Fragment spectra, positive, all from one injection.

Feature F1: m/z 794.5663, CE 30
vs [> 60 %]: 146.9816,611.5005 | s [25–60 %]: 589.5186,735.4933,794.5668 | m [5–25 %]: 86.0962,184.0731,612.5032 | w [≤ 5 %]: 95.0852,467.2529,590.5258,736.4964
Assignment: Ion formula probably C43H82NNaO8P+. (p = 0.67). RT 12.5 min.
Assigned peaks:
86.0962 C5H12N+
146.9816 C2H5NaO4P+
589.5186 C38H69O4+
735.4933 C40H73NaO8P+ (loss of C3H9N)
794.5668 C43H82NNaO8P+ precursor

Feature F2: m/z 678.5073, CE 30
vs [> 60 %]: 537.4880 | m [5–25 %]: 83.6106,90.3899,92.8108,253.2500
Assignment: Composition C36H73NO8P+; not identified further. This scan alone may not settle the call. (p = 0.96). RT 12.5 min.
Assigned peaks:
537.4880 C34H65O4+

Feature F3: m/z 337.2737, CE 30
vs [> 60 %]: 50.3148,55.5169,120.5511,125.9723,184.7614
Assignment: Ion formula probably C21H37O3+. Possibly formed in the source. Some main peaks are unassigned, so the spectrum may be mixed. RT 12.5 min.

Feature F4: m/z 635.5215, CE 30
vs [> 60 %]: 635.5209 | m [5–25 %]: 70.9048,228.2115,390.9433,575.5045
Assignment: Composition C37H72NaO6+; not identified further. This ion alone may not settle the call. RT 12.4 min.

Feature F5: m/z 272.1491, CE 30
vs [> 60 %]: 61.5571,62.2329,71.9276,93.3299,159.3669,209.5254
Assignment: Ion formula probably C13H22NO5+. This scan alone may not settle the call. Some main peaks are unassigned, so the spectrum may be mixed. RT 12.4 min.

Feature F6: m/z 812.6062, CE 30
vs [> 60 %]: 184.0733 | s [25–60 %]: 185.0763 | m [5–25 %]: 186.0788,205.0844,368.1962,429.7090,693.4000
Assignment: Lipid PC 38:4 (C46H84NO8P, [M+H]+); chains and positions are not fixed. What was isolated is the M+2 isotope of that ion. (p = 0.91). RT 12.5 min.

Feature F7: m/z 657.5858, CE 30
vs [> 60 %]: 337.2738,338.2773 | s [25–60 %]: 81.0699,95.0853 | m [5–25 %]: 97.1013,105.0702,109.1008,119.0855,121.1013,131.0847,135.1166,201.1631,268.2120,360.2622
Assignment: Fragments with one fitting formula: 135.1166 C10H15+, 121.1013 C9H13+, 119.0855 C9H11+, 109.1008 C8H13+, 97.1013 C7H13+, 95.0853 C7H11+, 81.0699 C6H9+. The spectrum may be mixed. RT 12.4 min.

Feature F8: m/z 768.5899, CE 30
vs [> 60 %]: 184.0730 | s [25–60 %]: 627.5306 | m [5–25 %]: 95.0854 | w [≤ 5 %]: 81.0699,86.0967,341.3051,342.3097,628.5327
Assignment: Ion formula probably C44H83NO7P+. Class: Glycerophospholipids. (p = 0.85). RT 12.5 min.
Assigned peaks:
95.0854 C7H11+
184.0730 C5H15NO4P+
341.3051 C21H41O3+

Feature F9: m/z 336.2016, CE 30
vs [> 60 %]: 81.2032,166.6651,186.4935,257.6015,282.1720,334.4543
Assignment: Ion formula probably C15H30NO7+. This ion alone may not settle the call. Some main peaks are unassigned, so the spectrum may be mixed. RT 12.5 min.

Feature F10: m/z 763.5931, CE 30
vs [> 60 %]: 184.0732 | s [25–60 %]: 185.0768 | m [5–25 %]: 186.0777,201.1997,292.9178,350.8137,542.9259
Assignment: Ion formula probably C41H84N2O8P+. (p = 0.68) The spectrum may be mixed. RT 12.5 min.
Assigned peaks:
184.0732 C5H15NO4P+

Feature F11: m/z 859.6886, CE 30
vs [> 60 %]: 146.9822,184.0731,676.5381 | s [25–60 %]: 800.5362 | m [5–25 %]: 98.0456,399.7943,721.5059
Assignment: Tentatively the lipid PC 40:2 (C48H92NO8P, [M+NH4]+). This scan alone may not settle the call. (p = 0.67). RT 12.5 min.
Assigned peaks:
184.0731 C5H15NO4P+

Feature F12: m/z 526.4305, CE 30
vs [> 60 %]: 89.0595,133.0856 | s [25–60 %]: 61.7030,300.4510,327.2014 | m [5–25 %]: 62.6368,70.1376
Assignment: Ion C27H60NO8+, likely [M+NH4]+ of C27H56O8; structure open. Class: Organooxygen compounds. (p = 0.98). RT 12.4 min.
Assigned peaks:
327.2014 C14H31O8+
Structure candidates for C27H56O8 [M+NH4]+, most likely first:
CCCCCCCCCCCCCOCCOCCOCCOCCOCCOCCOCCO 0.30
CC(C)CCCCCCCCCCOCCOCCOCCOCCOCCOCCOCCO 0.07
CCCCCCCCCCCC(C)OCCOCCOCCOCCOCCOCCOCCO (in silico) 0.04
not listed 0.59

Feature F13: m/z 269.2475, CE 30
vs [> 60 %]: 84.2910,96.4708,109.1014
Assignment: Ion formula probably C17H33O2+. This scan alone may not settle the call. Some main peaks are unassigned, so the spectrum may be mixed. The spectrum may be mixed. RT 12.4 min.

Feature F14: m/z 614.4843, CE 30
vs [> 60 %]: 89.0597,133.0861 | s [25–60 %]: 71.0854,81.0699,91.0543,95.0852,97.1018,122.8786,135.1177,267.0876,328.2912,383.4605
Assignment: Ion formula probably C31H68NO10+. This scan alone may not settle the call. (p = 0.72). RT 12.5 min.
Assigned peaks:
71.0854 C5H11+
81.0699 C6H9+
89.0597 C4H9O2+
91.0543 C7H7+
95.0852 C7H11+
97.1018 C7H13+
133.0861 C6H13O3+
Structure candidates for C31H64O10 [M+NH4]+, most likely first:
CCCCCCCCCCCCCOCCOCCOCCOCCOCCOCCOCCOCCOCCO 0.12
not listed 0.88

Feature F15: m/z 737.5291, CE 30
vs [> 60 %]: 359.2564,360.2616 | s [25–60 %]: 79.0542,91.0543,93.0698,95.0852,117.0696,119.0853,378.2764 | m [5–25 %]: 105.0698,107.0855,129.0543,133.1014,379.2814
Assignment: Ion formula probably C42H75NO7P+. What was isolated is the M+1 isotope of that ion. (p = 0.72). RT 12.4 min.

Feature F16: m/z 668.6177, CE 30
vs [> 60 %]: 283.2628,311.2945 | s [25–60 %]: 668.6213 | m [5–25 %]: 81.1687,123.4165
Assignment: Ion formula probably C41H82NO5+. RT 12.4 min.
Assigned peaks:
283.2628 C18H35O2+
311.2945 C20H39O2+
668.6213 C41H82NO5+ precursor

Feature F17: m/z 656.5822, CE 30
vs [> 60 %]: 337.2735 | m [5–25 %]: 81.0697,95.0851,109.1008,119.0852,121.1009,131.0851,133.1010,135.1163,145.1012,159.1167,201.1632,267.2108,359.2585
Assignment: Ion formula probably C39H78NO6+. This spectrum alone may not be enough to confirm it. (p = 0.68) The spectrum may be mixed. RT 12.5 min.
Assigned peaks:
81.0697 C6H9+
95.0851 C7H11+
109.1008 C8H13+
119.0852 C9H11+
121.1009 C9H13+
131.0851 C10H11+
133.1010 C10H13+
135.1163 C10H15+
145.1012 C11H13+
159.1167 C12H15+
201.1632 C15H21+
267.2108 C20H27+
337.2735 C21H37O3+

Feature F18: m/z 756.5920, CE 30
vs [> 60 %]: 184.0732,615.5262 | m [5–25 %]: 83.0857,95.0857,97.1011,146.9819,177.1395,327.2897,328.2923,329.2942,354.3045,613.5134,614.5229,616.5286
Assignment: Fragments with one fitting formula: 97.1011 C7H13+, 95.0857 C7H11+, 83.0857 C6H11+. The spectrum may be mixed. RT 12.5 min.

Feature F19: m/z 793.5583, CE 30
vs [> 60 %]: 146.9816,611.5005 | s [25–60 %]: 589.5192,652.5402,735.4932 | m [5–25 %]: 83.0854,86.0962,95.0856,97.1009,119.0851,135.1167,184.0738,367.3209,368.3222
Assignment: Ion formula probably C45H79NO8P+. What was isolated is the M+1 isotope of that ion. (p = 0.66). RT 12.5 min.

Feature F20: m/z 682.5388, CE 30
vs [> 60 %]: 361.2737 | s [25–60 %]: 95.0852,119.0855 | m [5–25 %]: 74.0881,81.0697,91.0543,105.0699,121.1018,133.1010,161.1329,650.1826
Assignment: Ion formula probably C43H72NO5+. RT 12.5 min.
Assigned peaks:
81.0697 C6H9+
91.0543 C7H7+
95.0852 C7H11+
105.0699 C8H9+
119.0855 C9H11+
121.1018 C9H13+
133.1010 C10H13+
161.1329 C12H17+
361.2737 C23H37O3+

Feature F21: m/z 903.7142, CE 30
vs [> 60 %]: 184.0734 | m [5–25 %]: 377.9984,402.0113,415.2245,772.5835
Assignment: Likely the lipid PC 42:2;O (C50H96NO9P, [M+NH4]+). (p = 0.82). RT 12.5 min.
Assigned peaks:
184.0734 C5H15NO4P+
415.2245 C21H36O6P+
772.5835 C43H83NO8P+

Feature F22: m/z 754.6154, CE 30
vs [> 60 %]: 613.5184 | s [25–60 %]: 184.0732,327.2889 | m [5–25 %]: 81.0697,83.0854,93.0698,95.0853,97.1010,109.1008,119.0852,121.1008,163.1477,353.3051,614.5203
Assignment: Fragments with one fitting formula: 163.1477 C12H19+, 121.1008 C9H13+, 119.0852 C9H11+, 109.1008 C8H13+, 97.1010 C7H13+, 95.0853 C7H11+, 93.0698 C7H9+, 83.0854 C6H11+, 81.0697 C6H9+. The spectrum may be mixed. RT 12.5 min.

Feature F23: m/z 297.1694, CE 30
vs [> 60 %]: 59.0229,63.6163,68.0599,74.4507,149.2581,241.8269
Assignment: Ion formula probably C16H25O5+. This ion alone may not settle the call. Some main peaks are unassigned, so the spectrum may be mixed. RT 12.4 min.

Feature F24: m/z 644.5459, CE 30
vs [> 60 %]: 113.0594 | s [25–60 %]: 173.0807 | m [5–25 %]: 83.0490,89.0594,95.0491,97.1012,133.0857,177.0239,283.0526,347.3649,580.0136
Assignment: Ion C37H74NO7+, likely [M+NH4]+ of C37H70O7; structure open. (p = 0.79). RT 12.5 min.
Assigned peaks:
83.0490 C5H7O+
95.0491 C6H7O+
97.1012 C7H13+
113.0594 C6H9O2+
173.0807 C8H13O4+

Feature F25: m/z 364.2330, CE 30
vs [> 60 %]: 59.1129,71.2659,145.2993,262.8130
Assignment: Ion formula probably C17H34NO7+. This ion alone may not settle the call. Some main peaks are unassigned, so the spectrum may be mixed. RT 12.4 min.

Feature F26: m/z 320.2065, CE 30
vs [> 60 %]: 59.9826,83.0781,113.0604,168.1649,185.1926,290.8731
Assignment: Ion formula probably C15H30NO6+. This ion alone may not settle the call. Some main peaks are unassigned, so the spectrum may be mixed. RT 12.5 min.

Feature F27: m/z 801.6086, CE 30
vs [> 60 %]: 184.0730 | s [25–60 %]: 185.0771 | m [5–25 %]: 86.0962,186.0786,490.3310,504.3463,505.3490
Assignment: Ion formula probably C44H86N2O8P+. This ion alone may not settle the call. (p = 0.79). RT 12.4 min.
Assigned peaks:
86.0962 C5H12N+
184.0730 C5H15NO4P+

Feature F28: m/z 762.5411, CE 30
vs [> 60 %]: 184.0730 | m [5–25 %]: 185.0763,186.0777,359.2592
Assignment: Ion formula probably C44H77NO7P+. (p = 0.78) The spectrum may be mixed. RT 12.5 min.
Assigned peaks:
184.0730 C5H15NO4P+

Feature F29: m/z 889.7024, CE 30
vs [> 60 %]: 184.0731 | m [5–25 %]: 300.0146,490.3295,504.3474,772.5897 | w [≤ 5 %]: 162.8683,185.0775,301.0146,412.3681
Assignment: Tentatively the lipid PS O-43:2 (C49H94NO9P, [M+NH4]+). This scan alone may not settle the call. (p = 0.67). RT 12.4 min.
Assigned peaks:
184.0731 C5H15NO4P+
490.3295 C25H49NO6P+

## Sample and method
Organism: Caenorhabditis elegans
Acquired on: Thermo Orbitrap ID-X Tribrid
Time: day 1 adult
Medium: NGM plates with OP50, 51 mM NaCl
Genotype: wild type
Material: whole worms (day 1 adults)
Method: positive mode lipidomics, C18
Run details: sample source: C.Elegans tissue
Study: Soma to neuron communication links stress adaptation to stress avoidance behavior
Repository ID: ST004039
